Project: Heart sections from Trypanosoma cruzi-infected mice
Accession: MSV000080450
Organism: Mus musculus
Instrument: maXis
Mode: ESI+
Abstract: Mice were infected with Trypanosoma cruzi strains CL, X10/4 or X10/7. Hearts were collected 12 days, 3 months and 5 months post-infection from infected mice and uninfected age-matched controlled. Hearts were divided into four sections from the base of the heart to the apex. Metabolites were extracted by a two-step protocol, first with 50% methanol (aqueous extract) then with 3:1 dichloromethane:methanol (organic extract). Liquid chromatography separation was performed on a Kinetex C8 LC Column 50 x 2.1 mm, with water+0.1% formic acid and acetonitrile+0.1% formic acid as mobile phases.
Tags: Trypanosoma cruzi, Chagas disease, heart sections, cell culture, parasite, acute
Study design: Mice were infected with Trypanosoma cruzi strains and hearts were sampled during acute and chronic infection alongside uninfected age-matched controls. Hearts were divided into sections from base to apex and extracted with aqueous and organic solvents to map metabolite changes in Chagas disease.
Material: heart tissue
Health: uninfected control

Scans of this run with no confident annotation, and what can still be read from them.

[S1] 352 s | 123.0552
78.0336 (9) [C5H4N+ loss of CH3NO] / 80.0492 (65) [C5H6N+ loss of HNCO] / 81.0499 (1) / 83.0593 (6) / 95.0616 (1) / 96.0439 (9) [C5H6NO+ loss of HCN] /
106.0287 (4) [C6H4NO+ loss of NH3] / 107.0635 (2) / 123.0554 (100) [C6H7N2O+ precursor]
What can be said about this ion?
[M+H]+ of C6H6N2O, probably Nicotinamide, NC(=O)c1cccnc1. Class: Pyridines and derivatives.
Ranked candidates for C6H6N2O [M+H]+: Nicotinamide, NC(=O)c1cccnc1, p=0.89 | not listed, p=0.11

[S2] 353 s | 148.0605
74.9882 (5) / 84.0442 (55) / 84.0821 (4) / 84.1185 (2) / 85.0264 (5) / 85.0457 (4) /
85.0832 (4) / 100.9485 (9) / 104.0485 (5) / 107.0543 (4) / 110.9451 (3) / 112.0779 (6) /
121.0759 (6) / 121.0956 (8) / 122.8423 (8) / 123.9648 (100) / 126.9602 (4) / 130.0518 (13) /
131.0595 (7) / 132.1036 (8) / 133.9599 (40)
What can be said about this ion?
Ion formula C5H10NO4+; adduct and structure open. Some main peaks are unassigned, so the spectrum may be mixed.

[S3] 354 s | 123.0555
78.0340 (10) [C5H4N+ loss of CH3NO] / 80.0492 (72) [C5H6N+ loss of HNCO] / 81.0531 (2) / 83.0589 (9) / 96.0263 (2) / 96.0431 (14) [C5H6NO+ loss of HCN] /
105.0677 (3) / 106.0288 (6) [C6H4NO+ loss of NH3] / 107.0363 (2) / 107.0605 (3) / 123.0550 (100) [C6H7N2O+ precursor]
What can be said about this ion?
[M+H]+ of C6H6N2O, probably Nicotinamide, NC(=O)c1cccnc1. Class: Pyridines and derivatives.
Ranked candidates for C6H6N2O [M+H]+: Nicotinamide, NC(=O)c1cccnc1, p=0.88 | not listed, p=0.12

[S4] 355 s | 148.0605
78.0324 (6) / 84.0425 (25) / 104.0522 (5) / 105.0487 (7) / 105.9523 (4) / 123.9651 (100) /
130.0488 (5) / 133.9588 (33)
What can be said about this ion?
Ion formula C5H10NO4+; adduct and structure open. Some main peaks are unassigned, so the spectrum may be mixed.

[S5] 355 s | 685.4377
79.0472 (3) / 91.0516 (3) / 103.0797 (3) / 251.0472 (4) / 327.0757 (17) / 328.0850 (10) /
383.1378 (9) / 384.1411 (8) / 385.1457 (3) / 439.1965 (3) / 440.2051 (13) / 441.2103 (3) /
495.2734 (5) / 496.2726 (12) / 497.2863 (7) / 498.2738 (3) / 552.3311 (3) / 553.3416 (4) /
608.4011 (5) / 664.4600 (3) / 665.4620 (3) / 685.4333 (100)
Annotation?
[M+Na]+ of C42H63O4P, probably Tris(2,4-di-tert-butylphenyl)phosphate, CC(C)(C)c1ccc(OP(=O)(Oc2ccc(C(C)(C)C)cc2C(C)(C)C)Oc2ccc(C(C)(C)C)cc2C(C)(C)C)c(C(C)(C)C)c1.

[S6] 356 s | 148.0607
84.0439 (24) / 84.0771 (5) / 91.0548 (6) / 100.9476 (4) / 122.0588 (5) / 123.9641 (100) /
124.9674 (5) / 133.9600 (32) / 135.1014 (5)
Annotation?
Ion formula C5H10NO4+; adduct and structure open. Some main peaks are unassigned, so the spectrum may be mixed.

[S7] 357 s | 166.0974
83.0601 (31) [C4H7N2+ loss of C4H5NO] / 84.0448 (12) [C4H6NO+ loss of C4H6N2] / 84.0623 (4) / 85.0488 (4) / 94.0668 (3) / 107.0601 (8) [C6H7N2+ loss of C2H5NO] /
109.0492 (5) / 122.0875 (5) / 124.0865 (100) [C6H10N3+ loss of C2H2O] / 125.0833 (6) / 148.0874 (4) [C8H10N3+ loss of H2O] / 166.0962 (13) [C8H12N3O+ precursor]
Which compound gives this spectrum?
Ion C8H12N3O+, likely [M+H]+ of C8H11N3O; structure open. Class: Organonitrogen compounds.
Ranked candidates for C8H11N3O [M+H]+: N-(4,6-dimethylpyrimidin-2-yl)acetamide, CC(=O)Nc1nc(C)cc(C)n1, p=0.05 | N-(2,5-dimethylpyrimidin-4-yl)acetamide, CC(=O)Nc1nc(C)ncc1C (in silico), p=0.05 | not listed, p=0.90

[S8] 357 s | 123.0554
78.0339 (7) [C5H4N+ loss of CH3NO] / 79.0559 (2) / 79.8820 (2) / 80.0496 (52) [C5H6N+ loss of HNCO] / 80.9374 (1) / 81.0530 (5) /
82.0661 (2) / 83.0597 (11) / 84.0432 (2) [C4H6NO+ loss of C2HN] / 95.0632 (2) / 96.0439 (15) [C5H6NO+ loss of HCN] / 106.0274 (2) [C6H4NO+ loss of NH3] /
107.0596 (2) / 123.0551 (100) [C6H7N2O+ precursor]
Identity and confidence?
[M+H]+ of C6H6N2O, probably Nicotinamide, NC(=O)c1cccnc1. Class: Pyridines and derivatives.
Ranked candidates for C6H6N2O [M+H]+: Nicotinamide, NC(=O)c1cccnc1, p=0.88 | not listed, p=0.12

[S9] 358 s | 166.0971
79.0549 (3) / 82.0678 (4) / 83.0606 (14) [C4H7N2+ loss of C4H5NO] / 84.0434 (5) [C4H6NO+ loss of C4H6N2] / 84.0617 (7) / 91.0569 (3) /
97.0741 (6) / 103.0519 (4) / 107.0596 (10) [C6H7N2+ loss of C2H5NO] / 112.0485 (2) / 119.0612 (3) / 120.0809 (6) /
122.0719 (3) / 123.0666 (2) / 124.0862 (100) [C6H10N3+ loss of C2H2O] / 125.0754 (6) / 166.0980 (12) [C8H12N3O+ precursor]
Best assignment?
Ion formula probably C8H12N3O+.

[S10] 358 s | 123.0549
78.0316 (7) / 79.0611 (2) / 80.0493 (67) [C5H6N+ loss of HNCO] / 83.0590 (13) / 95.0647 (2) / 96.0450 (10) [C5H6NO+ loss of HCN] /
98.9489 (2) / 105.0704 (3) / 106.0287 (1) / 107.0631 (4) / 123.0544 (100) [C6H7N2O+ precursor]
Which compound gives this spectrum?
[M+H]+ of C6H6N2O, probably Nicotinamide, NC(=O)c1cccnc1. Class: Pyridines and derivatives. This scan alone may not settle the call.
Ranked candidates for C6H6N2O [M+H]+: Nicotinamide, NC(=O)c1cccnc1, p=0.79 | Isonicotinamide, NC(=O)c1ccncc1, p=0.05 | not listed, p=0.16

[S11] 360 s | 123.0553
78.0325 (26) / 80.0494 (79) [C5H6N+ loss of HNCO] / 81.0455 (2) / 81.0585 (2) / 83.0595 (29) / 95.0594 (2) /
96.0442 (11) [C5H6NO+ loss of HCN] / 98.9479 (2) / 106.0281 (6) [C6H4NO+ loss of NH3] / 107.0585 (7) / 123.0558 (100) [C6H7N2O+ precursor]
What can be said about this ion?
[M+H]+ of C6H6N2O, probably Nicotinamide, NC(=O)c1cccnc1. Class: Pyridines and derivatives.
Ranked candidates for C6H6N2O [M+H]+: Nicotinamide, NC(=O)c1cccnc1, p=0.86 | not listed, p=0.14

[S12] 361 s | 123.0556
78.0332 (13) [C5H4N+ loss of CH3NO] / 80.0498 (58) [C5H6N+ loss of HNCO] / 81.0461 (1) / 81.0586 (2) / 82.0601 (1) / 83.0599 (9) /
95.0595 (1) / 96.0441 (9) [C5H6NO+ loss of HCN] / 106.0331 (1) / 107.0339 (2) / 107.0592 (3) / 116.9745 (1) /
123.0553 (100) [C6H7N2O+ precursor]
What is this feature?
[M+H]+ of C6H6N2O, probably Nicotinamide, NC(=O)c1cccnc1. Class: Pyridines and derivatives.
Ranked candidates for C6H6N2O [M+H]+: Nicotinamide, NC(=O)c1cccnc1, p=0.87 | not listed, p=0.13

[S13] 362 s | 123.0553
75.9491 (2) / 78.0332 (7) [C5H4N+ loss of CH3NO] / 79.0421 (1) / 79.9851 (2) / 80.0491 (56) [C5H6N+ loss of HNCO] / 80.9412 (2) /
83.0594 (5) / 96.0185 (2) / 96.0441 (8) [C5H6NO+ loss of HCN] / 98.9483 (2) / 100.9484 (2) / 106.0268 (3) /
107.0532 (2) / 123.0555 (100) [C6H7N2O+ precursor]
Best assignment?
[M+H]+ of C6H6N2O, probably Nicotinamide, NC(=O)c1cccnc1. Class: Pyridines and derivatives.
Ranked candidates for C6H6N2O [M+H]+: Nicotinamide, NC(=O)c1cccnc1, p=0.88 | not listed, p=0.12

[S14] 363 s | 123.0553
78.0328 (6) [C5H4N+ loss of CH3NO] / 80.0497 (53) [C5H6N+ loss of HNCO] / 83.0605 (12) / 95.0604 (3) [C5H7N2+ loss of CO] / 96.0412 (6) / 98.9490 (2) /
105.0688 (2) / 106.0340 (4) / 106.0667 (2) / 107.0603 (3) / 111.0296 (2) / 123.0556 (100) [C6H7N2O+ precursor]
Annotation?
[M+H]+ of C6H6N2O, probably Nicotinamide, NC(=O)c1cccnc1. Class: Pyridines and derivatives.
Ranked candidates for C6H6N2O [M+H]+: Nicotinamide, NC(=O)c1cccnc1, p=0.86 | not listed, p=0.14

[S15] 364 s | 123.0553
78.0341 (9) [C5H4N+ loss of CH3NO] / 80.0494 (52) [C5H6N+ loss of HNCO] / 80.9284 (2) / 80.9429 (2) / 81.0515 (3) / 83.0598 (12) /
95.0579 (2) / 96.0450 (14) [C5H6NO+ loss of HCN] / 98.9531 (3) / 101.9508 (2) / 108.0828 (2) / 116.9739 (2) /
123.0553 (100) [C6H7N2O+ precursor]
Annotation?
[M+H]+ of C6H6N2O, probably Nicotinamide, NC(=O)c1cccnc1. Class: Pyridines and derivatives.
Ranked candidates for C6H6N2O [M+H]+: Nicotinamide, NC(=O)c1cccnc1, p=0.87 | not listed, p=0.13

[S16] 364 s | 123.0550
78.0340 (3) / 80.0495 (86) [C5H6N+ loss of HNCO] / 83.0598 (9) / 84.0644 (3) / 95.0605 (2) / 96.0425 (11) /
97.0475 (2) / 105.0450 (2) / 106.0287 (6) [C6H4NO+ loss of NH3] / 107.0607 (2) / 123.0548 (100) [C6H7N2O+ precursor]
Annotation?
[M+H]+ of C6H6N2O, probably Nicotinamide, NC(=O)c1cccnc1. Class: Pyridines and derivatives.
Ranked candidates for C6H6N2O [M+H]+: Nicotinamide, NC(=O)c1cccnc1, p=0.88 | not listed, p=0.12

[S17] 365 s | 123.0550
78.0336 (12) [C5H4N+ loss of CH3NO] / 80.0496 (45) [C5H6N+ loss of HNCO] / 80.9416 (1) / 83.0432 (2) / 83.0599 (7) / 96.0440 (12) [C5H6NO+ loss of HCN] /
97.0472 (4) / 106.0285 (4) [C6H4NO+ loss of NH3] / 107.0605 (2) / 123.0551 (100) [C6H7N2O+ precursor]
Best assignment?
[M+H]+ of C6H6N2O, probably Nicotinamide, NC(=O)c1cccnc1. Class: Pyridines and derivatives.
Ranked candidates for C6H6N2O [M+H]+: Nicotinamide, NC(=O)c1cccnc1, p=0.88 | not listed, p=0.12

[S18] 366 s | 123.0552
74.9385 (3) / 78.0304 (4) / 79.0465 (3) / 80.0492 (60) [C5H6N+ loss of HNCO] / 81.0515 (2) / 83.0619 (9) /
96.0437 (13) [C5H6NO+ loss of HCN] / 98.9514 (2) / 107.0330 (2) / 107.0583 (3) / 108.0618 (2) / 123.0558 (100) [C6H7N2O+ precursor]
What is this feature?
[M+H]+ of C6H6N2O; best candidate, uncertain: Nicotinamide, NC(=O)c1cccnc1. This scan alone may not settle the call.
Ranked candidates: Nicotinamide, NC(=O)c1cccnc1 as [M+H]+, p=0.51 | Isonicotinamide, NC(=O)c1ccncc1 as [M+H]+, p=0.10 | pyridin-1-ium-1-carboxamide, NC(=O)[n+]1ccccc1 as [M+H]+, p=0.03 | not listed, p=0.36

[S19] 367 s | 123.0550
78.0322 (5) / 80.0489 (70) [C5H6N+ loss of HNCO] / 80.9374 (1) / 81.0545 (5) / 83.0607 (4) / 84.0538 (3) /
96.0431 (14) [C5H6NO+ loss of HCN] / 105.0436 (4) [C6H5N2+ loss of H2O] / 105.0708 (4) / 106.0307 (5) / 107.0603 (8) / 116.9750 (2) /
123.0556 (100) [C6H7N2O+ precursor]
Identity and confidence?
[M+H]+ of C6H6N2O, probably Nicotinamide, NC(=O)c1cccnc1. Class: Pyridines and derivatives.
Ranked candidates for C6H6N2O [M+H]+: Nicotinamide, NC(=O)c1cccnc1, p=0.88 | not listed, p=0.12

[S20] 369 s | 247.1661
83.0597 (10) [C4H7N2+] / 107.0588 (6) / 124.0873 (100) [C6H10N3+] / 125.0901 (3) / 148.0864 (24) [C8H10N3+ loss of C4H9N3] / 165.1122 (4) [C8H13N4+ loss of C4H6N2] /
189.1111 (2)
What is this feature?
Ion formula probably C12H19N6+.

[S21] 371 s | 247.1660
83.0591 (16) [C4H7N2+] / 86.0322 (2) / 107.0594 (8) [C6H7N2+] / 108.0635 (2) / 123.0632 (2) / 124.0871 (100) [C6H10N3+] /
125.0885 (4) / 131.0643 (2) / 148.0879 (30) [C8H10N3+ loss of C4H9N3] / 149.0903 (3) / 165.1140 (2) / 189.1098 (3) /
206.1405 (8) [C10H16N5+ loss of C2H3N] / 228.2346 (3)
Identity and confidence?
Ion formula probably C12H19N6+.

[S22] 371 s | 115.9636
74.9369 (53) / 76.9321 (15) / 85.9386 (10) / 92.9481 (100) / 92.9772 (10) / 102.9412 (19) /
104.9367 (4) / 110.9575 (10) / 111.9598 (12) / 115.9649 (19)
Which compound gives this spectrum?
Likely inorganic or metal-containing ion.
